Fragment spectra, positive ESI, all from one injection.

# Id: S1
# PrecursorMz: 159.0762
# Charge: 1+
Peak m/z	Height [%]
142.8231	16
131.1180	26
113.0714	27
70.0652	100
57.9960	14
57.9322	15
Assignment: Ion C6H11N2O3+, likely [M+H]+ of C6H10N2O3; structure open. A better scan would help confirm this. Estimated probability 0.83. The spectrum may be mixed. Retention 10.9 min. Collision energy 50.
Fragment ions: 70.0652 = C4H8N+ | 113.0714 = C5H9N2O+

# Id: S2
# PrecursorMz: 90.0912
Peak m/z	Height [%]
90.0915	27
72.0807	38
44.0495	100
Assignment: Ion C4H12NO+, likely [M+H]+ of C4H11NO; structure open. Likely class: Organonitrogen compounds. Estimated probability 0.99. The spectrum may be mixed. Retention 10.9 min. Collision energy 50.
Fragment ions: 44.0495 = C2H6N+ | 72.0807 = C4H10N+ | 90.0915 = precursor
Possible structures for C4H11NO [M+H]+ (probability): Dimethylethanolamine, CN(C)CCO, p=40% | 2-(ethylamino)ethanol, CCNCCO, p=12% | 3-(methylamino)propan-1-ol, CNCCCO, p=4% | other, p=44%

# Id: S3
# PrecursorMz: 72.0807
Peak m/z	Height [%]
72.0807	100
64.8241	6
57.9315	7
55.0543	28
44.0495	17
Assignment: Ion C4H10N+, likely [M+H]+ of C4H9N; structure open. Estimated probability 0.87. Retention 10.9 min. Collision energy 50.
Fragment ions: 44.0495 = C2H6N+ | 55.0543 = C4H7+ | 72.0807 = precursor
Possible structures for C4H9N [M+H]+ (probability): Pyrrolidine, C1CCNC1, p=18% | other, p=82%

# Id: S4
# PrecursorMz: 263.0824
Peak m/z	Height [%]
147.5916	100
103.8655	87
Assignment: Best ion formula, uncertain: C8H20KN2O3S+. This ion alone may not settle the call. Much of the strong signal is not assigned to this ion. Retention 11.0 min. Collision energy 50.

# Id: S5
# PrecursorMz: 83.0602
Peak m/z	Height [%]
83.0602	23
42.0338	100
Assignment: Composition C4H7N2+; not identified further. A better scan would help confirm this. Estimated probability 0.98. Retention 11.0 min. Collision energy 50.
Fragment ions: 42.0338 = C2H4N+ | 83.0602 = precursor

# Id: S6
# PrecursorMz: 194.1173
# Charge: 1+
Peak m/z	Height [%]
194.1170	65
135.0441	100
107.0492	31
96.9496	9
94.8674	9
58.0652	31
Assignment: Losses from the precursor: C3H9N to 135.0441. Fragments with one fitting formula: 107.0492 C7H7O+, 58.0652 C3H8N+. Retention 10.9 min. Collision energy 50.

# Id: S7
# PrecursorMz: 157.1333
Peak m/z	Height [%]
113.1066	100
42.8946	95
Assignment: Composition C8H17N2O+; not identified further. A better scan would help confirm this. Estimated probability 0.95. Retention 10.9 min. Collision energy 50.
Fragment ions: 113.1066 = C6H13N2+

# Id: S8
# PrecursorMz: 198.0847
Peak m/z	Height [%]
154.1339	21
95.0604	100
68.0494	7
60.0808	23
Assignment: [M+Na]+ of C6H13N3O3, probably Citrulline, NC(=O)NCCCC(N)C(=O)O. Likely class: Carboxylic acids and derivatives. This ion alone may not settle the call. Estimated probability 0.74. The spectrum may be mixed. Retention 10.9 min. Collision energy 50.
Fragment ions: 60.0808 = C3H10N+ | 68.0494 = C4H6N+ | 95.0604 = C5H7N2+

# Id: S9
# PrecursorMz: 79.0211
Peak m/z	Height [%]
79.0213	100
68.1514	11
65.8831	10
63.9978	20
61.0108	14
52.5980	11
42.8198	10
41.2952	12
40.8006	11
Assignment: Ion C2H7OS+, likely [M+H]+ of C2H6OS; structure open. Retention 10.9 min. Collision energy 50.

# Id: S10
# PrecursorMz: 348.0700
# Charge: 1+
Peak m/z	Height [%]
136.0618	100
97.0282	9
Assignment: [M+H]+ of C10H14N5O7P; probably adenosine 5'-monophosphate, Nc1ncnc2c1ncn2C1OC(COP(=O)(O)O)C(O)C1O or a near isomer. Estimated probability 0.80. Retention 10.9 min. Collision energy 50.
Fragment ions: 97.0282 = C5H5O2+ | 136.0618 = C5H6N5+
Possible structures for C10H14N5O7P [M+H]+ (probability): adenosine 5'-monophosphate, Nc1ncnc2c1ncn2C1OC(COP(=O)(O)O)C(O)C1O, p=49% | 2'-Adenylic acid, Nc1ncnc2c1ncn2C1OC(CO)C(O)C1OP(=O)(O)O, p=13% | 7-(5-O-phosphono-ribofuranosyl)-7H-purin-2-amine, N=c1nc2ncn(C3OC(COP(=O)(O)O)C(O)C3O)c2c[nH]1, p=5% | 3'-AMP, Nc1ncnc2c1ncn2C1OC(CO)C(OP(=O)(O)O)C1O, p=4% | N=c1ncn(C2OC(COP(=O)(O)O)C(O)C2O)c2nc[nH]c12, p=4% | other, p=25%

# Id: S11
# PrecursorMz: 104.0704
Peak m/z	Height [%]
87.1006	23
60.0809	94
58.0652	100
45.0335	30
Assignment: Ion C4H10NO2+, likely [M+H]+ of C4H9NO2; structure open. Likely class: Carboxylic acids and derivatives. Estimated probability 0.83. Retention 10.9 min. Collision energy 50.
Fragment ions: 45.0335 = C2H5O+ | 58.0652 = C3H8N+ | 60.0809 = C3H10N+
Possible structures for C4H9NO2 [M+H]+ (probability): 2-aminobutyric acid, CCC(N)C(=O)O, p=37% | N-Ethylglycine, CCNCC(=O)O, p=4% | other, p=59%

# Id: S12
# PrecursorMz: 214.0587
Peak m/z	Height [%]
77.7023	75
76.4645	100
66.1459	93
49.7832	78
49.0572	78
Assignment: Composition C6H13KN3O3+; not identified further. This ion alone may not settle the call. Much of the strong signal is not assigned to this ion. Retention 10.9 min. Collision energy 50.

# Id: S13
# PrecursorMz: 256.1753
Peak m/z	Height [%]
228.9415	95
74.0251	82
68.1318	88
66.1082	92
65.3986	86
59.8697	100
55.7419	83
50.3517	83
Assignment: Composition C10H26NO6+; not identified further. This ion alone may not settle the call. Much of the strong signal is not assigned to this ion. Retention 10.9 min. Collision energy 50.

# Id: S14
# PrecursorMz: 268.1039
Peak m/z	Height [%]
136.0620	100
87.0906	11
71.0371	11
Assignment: Best ion formula, uncertain: C10H14N5O4+. Estimated probability 0.79. Retention 10.9 min. Collision energy 50.
Fragment ions: 136.0620 = C5H6N5+
Possible structures for C10H13N5O4 [M+H]+ (probability): 2-(hydroxymethyl)-5-(2-imino-1H-purin-9-yl)oxolane-3,4-diol, N=c1nc2c(c[nH]1)ncn2C1OC(CO)C(O)C1O, p=15% | Adenosine, Nc1ncnc2c1ncn2C1OC(CO)C(O)C1O, p=4% | other, p=81%

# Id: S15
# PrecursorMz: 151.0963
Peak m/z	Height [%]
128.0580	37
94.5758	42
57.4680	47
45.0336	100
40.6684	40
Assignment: Composition C6H15O4+; not identified further. A better scan would help confirm this. Much of the strong signal is not assigned to this ion. Retention 10.9 min. Collision energy 50.

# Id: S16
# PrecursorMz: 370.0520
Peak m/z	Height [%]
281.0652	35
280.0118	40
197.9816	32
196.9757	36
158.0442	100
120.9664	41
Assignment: Composition C10H14N5NaO7P+; not identified further. A better scan would help confirm this. Estimated probability 0.93. Retention 11.0 min. Collision energy 50.
Fragment ions: 280.0118 = C10H7N3O5P+

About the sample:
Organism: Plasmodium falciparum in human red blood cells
MS platform: Thermo Orbitrap Exploris 240
Time: 8 h
Dose: 41 µM
Health: infected
Strain: PfD7-GFP
Material: red blood cells
Sample: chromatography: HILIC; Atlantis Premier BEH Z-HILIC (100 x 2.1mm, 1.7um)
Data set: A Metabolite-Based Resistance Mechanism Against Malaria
